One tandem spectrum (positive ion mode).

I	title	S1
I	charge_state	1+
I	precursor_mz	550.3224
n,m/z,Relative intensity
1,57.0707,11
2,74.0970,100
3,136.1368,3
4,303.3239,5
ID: Ion formula probably C26H48NO11+. This ion alone may not settle the call. (p = 0.73). Retention 7.8 min.
Annotated peaks: 57.0707: C4H9+; 74.0970: C4H12N+

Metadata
Source given for the study: environmental samples
MS platform: Q Exactive HF
Preparation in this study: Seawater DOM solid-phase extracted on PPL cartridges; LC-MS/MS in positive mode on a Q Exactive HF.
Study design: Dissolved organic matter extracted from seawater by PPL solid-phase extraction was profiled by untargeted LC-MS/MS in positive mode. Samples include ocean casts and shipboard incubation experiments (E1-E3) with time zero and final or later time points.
Sample: method: LC-MS/MS positive mode, Q Exactive HF; extract: PPL solid-phase extraction; material: seawater dissolved organic matter; setting: incubation experiment E2
Title: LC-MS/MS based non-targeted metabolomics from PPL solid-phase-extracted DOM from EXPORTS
